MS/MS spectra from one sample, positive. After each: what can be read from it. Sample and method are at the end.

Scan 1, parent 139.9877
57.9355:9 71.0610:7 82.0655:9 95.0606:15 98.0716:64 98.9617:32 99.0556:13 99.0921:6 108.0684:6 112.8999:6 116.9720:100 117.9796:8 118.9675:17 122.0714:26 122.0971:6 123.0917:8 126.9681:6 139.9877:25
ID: Likely inorganic or metal-containing ion. It comes off at 7.9 min.

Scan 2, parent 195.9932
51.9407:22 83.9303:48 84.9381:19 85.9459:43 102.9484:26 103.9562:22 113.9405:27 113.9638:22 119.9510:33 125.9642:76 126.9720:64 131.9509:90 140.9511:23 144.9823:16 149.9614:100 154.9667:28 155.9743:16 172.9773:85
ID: Likely inorganic or metal-containing ion. It comes off at 8.3 min.

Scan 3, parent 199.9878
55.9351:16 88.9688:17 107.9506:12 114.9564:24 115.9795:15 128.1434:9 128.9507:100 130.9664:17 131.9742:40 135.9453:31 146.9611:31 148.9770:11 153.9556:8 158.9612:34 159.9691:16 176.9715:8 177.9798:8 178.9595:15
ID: Likely inorganic or metal-containing ion. It comes off at 8.3 min.

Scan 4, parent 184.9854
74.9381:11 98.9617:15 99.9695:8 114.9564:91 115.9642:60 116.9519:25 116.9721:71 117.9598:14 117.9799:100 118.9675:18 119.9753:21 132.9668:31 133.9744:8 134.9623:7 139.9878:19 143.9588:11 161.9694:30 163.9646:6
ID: Likely inorganic or metal-containing ion. It comes off at 7.7 min.

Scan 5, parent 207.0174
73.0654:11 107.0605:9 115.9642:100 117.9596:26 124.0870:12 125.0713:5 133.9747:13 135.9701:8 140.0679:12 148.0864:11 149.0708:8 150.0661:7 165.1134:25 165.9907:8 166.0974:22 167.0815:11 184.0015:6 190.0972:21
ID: Likely inorganic or metal-containing ion. A better scan would help confirm this. It comes off at 8.2 min.

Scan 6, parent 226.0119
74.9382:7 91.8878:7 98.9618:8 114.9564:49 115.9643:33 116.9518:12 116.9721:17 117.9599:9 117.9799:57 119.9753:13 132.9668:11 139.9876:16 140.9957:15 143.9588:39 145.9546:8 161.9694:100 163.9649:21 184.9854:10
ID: Likely inorganic or metal-containing ion. It comes off at 7.7 min.

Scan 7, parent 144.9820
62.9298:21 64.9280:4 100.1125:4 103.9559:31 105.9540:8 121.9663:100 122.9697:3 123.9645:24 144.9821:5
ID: Likely inorganic or metal-containing ion. It comes off at 7.7 min.

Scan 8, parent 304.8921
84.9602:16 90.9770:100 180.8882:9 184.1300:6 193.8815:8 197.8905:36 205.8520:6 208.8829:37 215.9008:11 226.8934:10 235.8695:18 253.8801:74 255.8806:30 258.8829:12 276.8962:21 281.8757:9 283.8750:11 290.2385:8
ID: Likely inorganic or metal-containing ion. It comes off at 8.4 min.

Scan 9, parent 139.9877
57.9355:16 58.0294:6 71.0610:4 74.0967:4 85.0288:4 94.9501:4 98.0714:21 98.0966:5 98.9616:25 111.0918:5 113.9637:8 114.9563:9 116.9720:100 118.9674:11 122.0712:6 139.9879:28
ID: Likely inorganic or metal-containing ion. It comes off at 7.6 min.

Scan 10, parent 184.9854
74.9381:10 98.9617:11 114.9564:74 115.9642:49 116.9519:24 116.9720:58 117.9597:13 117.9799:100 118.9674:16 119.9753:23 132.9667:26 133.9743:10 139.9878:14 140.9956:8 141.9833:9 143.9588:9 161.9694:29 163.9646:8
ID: Likely inorganic or metal-containing ion. It comes off at 8.2 min.

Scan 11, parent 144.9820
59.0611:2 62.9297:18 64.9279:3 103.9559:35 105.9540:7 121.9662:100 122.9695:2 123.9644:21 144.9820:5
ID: Likely inorganic or metal-containing ion. It comes off at 8.2 min.

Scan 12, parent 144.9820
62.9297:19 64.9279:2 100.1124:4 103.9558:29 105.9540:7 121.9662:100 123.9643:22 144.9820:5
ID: Likely inorganic or metal-containing ion. It comes off at 8.0 min.

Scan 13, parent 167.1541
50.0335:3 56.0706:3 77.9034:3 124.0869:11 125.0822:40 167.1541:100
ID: Best ion formula, uncertain: C10H19N2+. A better scan would help confirm this. It comes off at 7.6 min.

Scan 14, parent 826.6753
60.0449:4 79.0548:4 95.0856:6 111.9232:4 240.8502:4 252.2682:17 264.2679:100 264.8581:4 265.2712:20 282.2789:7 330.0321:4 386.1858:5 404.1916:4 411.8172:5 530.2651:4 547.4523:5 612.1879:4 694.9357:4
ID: The ion is C48H92NO9+. It comes off at 7.6 min.

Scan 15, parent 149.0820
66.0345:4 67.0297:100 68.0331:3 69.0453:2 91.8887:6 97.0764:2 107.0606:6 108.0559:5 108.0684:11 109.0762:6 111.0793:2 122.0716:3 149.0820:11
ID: C7H9N4+; most likely C7H8N4 as [M+H]+. No structure assigned. It comes off at 8.0 min.
Structure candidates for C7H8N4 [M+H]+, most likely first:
(2,6-dimethylpyrimidin-4-yl)cyanamide, Cc1cc(NC#N)nc(C)n1, p=0.40
(4,6-Dimethylpyrimidin-2-yl)cyanamide, Cc1cc(C)nc(NC#N)n1, p=0.14
5,7-dimethyl-[1,2,4]triazolo[1,5-a]pyrimidine, Cc1cc(C)n2ncnc2n1, p=0.10
other, p=0.36

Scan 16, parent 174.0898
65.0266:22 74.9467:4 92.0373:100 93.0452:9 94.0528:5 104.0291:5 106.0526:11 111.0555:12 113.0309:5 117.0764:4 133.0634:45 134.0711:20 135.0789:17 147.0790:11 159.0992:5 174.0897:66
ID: Neutral losses: HCN to 147.0790. By mass alone: 134.0711 C7H8N3+. It comes off at 8.1 min.

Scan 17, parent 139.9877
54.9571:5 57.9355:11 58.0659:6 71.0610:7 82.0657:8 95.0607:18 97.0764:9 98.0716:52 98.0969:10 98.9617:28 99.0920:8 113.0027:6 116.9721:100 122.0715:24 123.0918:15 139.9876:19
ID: Likely inorganic or metal-containing ion. A better scan would help confirm this. It comes off at 8.1 min.

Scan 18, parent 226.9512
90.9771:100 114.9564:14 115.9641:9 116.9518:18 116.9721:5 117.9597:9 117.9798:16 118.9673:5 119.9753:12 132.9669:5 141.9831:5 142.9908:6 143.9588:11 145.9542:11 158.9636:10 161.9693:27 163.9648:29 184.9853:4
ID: Likely inorganic or metal-containing ion. It comes off at 8.1 min.

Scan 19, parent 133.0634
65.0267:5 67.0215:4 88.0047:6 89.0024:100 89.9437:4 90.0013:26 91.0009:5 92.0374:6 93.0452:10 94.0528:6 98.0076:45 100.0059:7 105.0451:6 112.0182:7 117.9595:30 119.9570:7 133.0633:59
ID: By mass alone: 105.0451 C6H5N2+, 93.0452 C5H5N2+. It comes off at 7.7 min.

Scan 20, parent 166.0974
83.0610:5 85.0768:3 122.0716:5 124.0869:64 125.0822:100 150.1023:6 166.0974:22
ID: Neutral losses: C2H2O to 124.0869. The ion is C8H12N3O+. A better scan would help confirm this. It comes off at 7.9 min.

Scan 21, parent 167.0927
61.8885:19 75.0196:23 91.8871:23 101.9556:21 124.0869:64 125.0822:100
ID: Neutral losses: C2H2O to 125.0822, HNCO to 124.0869. C7H11N4O+; most likely C7H10N4O as [M+H]+. No structure assigned. It comes off at 7.6 min.
Structure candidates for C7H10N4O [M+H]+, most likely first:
N-(2-amino-6-methylpyrimidin-4-yl)acetamide, CC(=O)Nc1cc(C)nc(N)n1, p=0.07
CC(=O)Nc1nnc(C)c(C)n1 (in silico), p=0.03
other, p=0.90

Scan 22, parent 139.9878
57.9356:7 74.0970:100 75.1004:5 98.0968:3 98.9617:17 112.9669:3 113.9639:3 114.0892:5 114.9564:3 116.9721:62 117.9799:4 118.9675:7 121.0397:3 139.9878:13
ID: Likely inorganic or metal-containing ion. A better scan would help confirm this. It comes off at 8.3 min.

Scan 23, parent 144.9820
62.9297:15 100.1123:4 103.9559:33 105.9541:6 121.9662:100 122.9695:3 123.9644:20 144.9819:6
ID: Likely inorganic or metal-containing ion. It comes off at 7.9 min.

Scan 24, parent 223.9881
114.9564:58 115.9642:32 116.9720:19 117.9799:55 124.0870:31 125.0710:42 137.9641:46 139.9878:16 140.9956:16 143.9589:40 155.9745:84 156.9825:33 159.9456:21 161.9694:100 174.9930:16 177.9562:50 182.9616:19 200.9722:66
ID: Likely inorganic or metal-containing ion. It comes off at 8.2 min.

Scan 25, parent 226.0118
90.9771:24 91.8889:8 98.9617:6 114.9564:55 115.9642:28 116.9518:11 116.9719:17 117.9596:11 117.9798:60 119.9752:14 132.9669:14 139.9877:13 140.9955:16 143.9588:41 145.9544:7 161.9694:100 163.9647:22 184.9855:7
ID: Likely inorganic or metal-containing ion. It comes off at 7.9 min.

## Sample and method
MS platform: Q Exactive
Study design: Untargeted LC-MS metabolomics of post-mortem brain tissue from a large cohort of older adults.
Sample: run type: blank
Data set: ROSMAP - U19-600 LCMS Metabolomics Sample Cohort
